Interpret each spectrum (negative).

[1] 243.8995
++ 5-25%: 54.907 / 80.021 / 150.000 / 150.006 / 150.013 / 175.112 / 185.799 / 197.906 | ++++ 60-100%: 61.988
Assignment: Likely inorganic or metal-containing ion. A better scan would help confirm this. RT = 3.8 min Energy setting: 35.

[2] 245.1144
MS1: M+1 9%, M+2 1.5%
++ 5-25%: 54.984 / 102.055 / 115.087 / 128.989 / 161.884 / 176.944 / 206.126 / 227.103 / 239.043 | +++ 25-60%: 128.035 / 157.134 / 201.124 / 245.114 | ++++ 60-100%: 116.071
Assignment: [M-H]- of C10H18N2O5; a weak lead is Val-Glu, CC(C)C(N)C(=O)NC(CCC(=O)O)C(=O)O or something close to it. Likely class: Carboxylic acids and derivatives. RT = 3.9 min Energy setting: 35.
Structure candidates for C10H18N2O5 [M-H]-, most likely first: Val-Glu, CC(C)C(N)C(=O)NC(CCC(=O)O)C(=O)O: 57% | none of these: 43%
Assigned peaks: 102.055 C4H8NO2- | 115.087 C5H11N2O- | 116.071 C5H10NO2- | 128.035 C5H6NO3- | 157.134 C8H17N2O- loss of C2O4 | 201.124 C9H17N2O3- loss of CO2 | 227.103 C10H15N2O4- loss of H2O | 245.114 C10H17N2O5- precursor

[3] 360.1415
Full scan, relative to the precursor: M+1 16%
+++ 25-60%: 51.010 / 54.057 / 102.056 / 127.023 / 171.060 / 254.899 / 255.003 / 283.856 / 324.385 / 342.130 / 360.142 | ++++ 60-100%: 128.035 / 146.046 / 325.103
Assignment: Tentative composition C14H22N3O8-. RT = 4.1 min Energy setting: 35.
Structure candidates for C14H23N3O8 [M-H]-, most likely first: Asp-Val-Glu, CC(C)C(NC(=O)C(N)CC(=O)O)C(=O)NC(CCC(=O)O)C(=O)O: 13% | Val-Asp-Glu, CC(C)C(N)C(=O)NC(CC(=O)O)C(=O)NC(CCC(=O)O)C(=O)O: 11% | none of these: 76%
Assigned peaks: 102.056 C4H8NO2- | 128.035 C5H6NO3- | 146.046 C5H8NO4- | 325.103 C14H17N2O7- loss of H2O + NH3 | 342.130 C14H20N3O7- loss of H2O | 360.142 C14H22N3O8- precursor

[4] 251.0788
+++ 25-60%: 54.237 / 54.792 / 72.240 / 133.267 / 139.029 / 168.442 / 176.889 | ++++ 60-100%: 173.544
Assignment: Tentative composition C10H11N4O4-. A better scan would help confirm this. Some main peaks are unassigned, so the spectrum may be mixed. RT = 4.2 min Energy setting: 35.

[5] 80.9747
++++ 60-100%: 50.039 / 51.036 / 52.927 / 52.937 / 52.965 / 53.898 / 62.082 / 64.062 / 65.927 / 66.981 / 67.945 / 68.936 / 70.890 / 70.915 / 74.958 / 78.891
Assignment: Likely inorganic or metal-containing ion. RT = 4.3 min Energy setting: 35.

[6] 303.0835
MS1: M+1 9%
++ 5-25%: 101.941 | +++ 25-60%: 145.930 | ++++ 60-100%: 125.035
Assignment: Tentative composition C11H15N2O8-. This spectrum alone may not be enough to confirm it. RT = 4.5 min Energy setting: 35.
Assigned peaks: 125.035 C5H5N2O2-

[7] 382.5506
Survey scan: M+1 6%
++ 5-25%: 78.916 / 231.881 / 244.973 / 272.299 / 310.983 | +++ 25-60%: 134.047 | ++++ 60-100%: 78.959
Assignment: Likely inorganic or metal-containing ion. RT = 4.8 min Energy setting: 35.

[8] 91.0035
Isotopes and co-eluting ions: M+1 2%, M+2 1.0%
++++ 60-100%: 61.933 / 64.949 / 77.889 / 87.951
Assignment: Likely inorganic or metal-containing ion. RT = 4.8 min Energy setting: 35.

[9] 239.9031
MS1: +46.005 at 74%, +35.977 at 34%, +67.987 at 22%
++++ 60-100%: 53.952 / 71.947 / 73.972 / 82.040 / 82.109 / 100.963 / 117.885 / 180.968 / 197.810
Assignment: Likely inorganic or metal-containing ion. RT = 4.8 min Energy setting: 35.

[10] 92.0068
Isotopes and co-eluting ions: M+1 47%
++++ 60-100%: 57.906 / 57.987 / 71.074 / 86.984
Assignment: Likely inorganic or metal-containing ion. RT = 5.8 min Energy setting: 35.

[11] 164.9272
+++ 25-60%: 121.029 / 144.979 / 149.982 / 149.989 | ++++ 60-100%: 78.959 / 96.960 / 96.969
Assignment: Likely inorganic or metal-containing ion. The spectrum may be mixed. RT = 6.4 min Energy setting: 35.

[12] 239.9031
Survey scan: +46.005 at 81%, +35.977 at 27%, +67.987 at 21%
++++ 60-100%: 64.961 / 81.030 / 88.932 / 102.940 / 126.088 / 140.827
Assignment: Likely inorganic or metal-containing ion. RT = 7.1 min Energy setting: 35.

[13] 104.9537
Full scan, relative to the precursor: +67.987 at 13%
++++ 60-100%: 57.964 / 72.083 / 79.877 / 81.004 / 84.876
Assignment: Likely inorganic or metal-containing ion. RT = 7.4 min Energy setting: 35.

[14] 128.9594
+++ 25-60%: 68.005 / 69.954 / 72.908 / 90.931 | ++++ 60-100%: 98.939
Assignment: Likely inorganic or metal-containing ion. The spectrum may be mixed. RT = 7.5 min Energy setting: 35.

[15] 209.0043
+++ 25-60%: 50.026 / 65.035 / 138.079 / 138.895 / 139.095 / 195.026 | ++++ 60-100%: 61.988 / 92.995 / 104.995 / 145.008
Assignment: Composition C5H3F6O2-; not identified further. A better scan would help confirm this. Some main peaks are unassigned, so the spectrum may be mixed. The spectrum may be mixed. RT = 8.5 min Energy setting: 35.

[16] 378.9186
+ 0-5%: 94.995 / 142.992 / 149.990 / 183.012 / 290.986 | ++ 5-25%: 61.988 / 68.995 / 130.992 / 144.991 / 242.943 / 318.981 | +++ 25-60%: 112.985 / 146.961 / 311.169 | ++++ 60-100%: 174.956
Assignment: Likely inorganic or metal-containing ion. The spectrum may be mixed. RT = 9.1 min Energy setting: 35.

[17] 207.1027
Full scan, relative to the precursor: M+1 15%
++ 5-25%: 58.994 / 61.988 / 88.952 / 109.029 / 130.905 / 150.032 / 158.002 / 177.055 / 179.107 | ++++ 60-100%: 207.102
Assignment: Composition C12H15O3-; not identified further. A better scan would help confirm this. RT = 9.3 min Energy setting: 35.
Assigned peaks: 109.029 C6H5O2- loss of C6H10O | 150.032 C8H6O3-• | 177.055 C10H9O3- loss of C2H6 | 179.107 C11H15O2- loss of CO | 207.102 C12H15O3- precursor

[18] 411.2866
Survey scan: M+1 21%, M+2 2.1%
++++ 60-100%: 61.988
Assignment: Tentative formulas, best first: C22H39N2O5- (score 0.55, explains 36%). RT = 9.6 min Energy setting: 35.

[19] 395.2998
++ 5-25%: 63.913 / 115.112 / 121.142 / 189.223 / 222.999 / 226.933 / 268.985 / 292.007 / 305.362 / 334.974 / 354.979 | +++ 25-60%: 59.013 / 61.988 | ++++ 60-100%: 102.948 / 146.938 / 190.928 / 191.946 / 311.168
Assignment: No annotation. The spectrum may be mixed. RT = 9.7 min Energy setting: 35.

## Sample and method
Organism: Vibrio cholerae
Acquired on: Thermo Fusion Orbitrap
Sample metadata: strain: N16961 background; method: rp neg; material: bacterial cells; sample source: Bacterial origin; factor: mutanat
Project: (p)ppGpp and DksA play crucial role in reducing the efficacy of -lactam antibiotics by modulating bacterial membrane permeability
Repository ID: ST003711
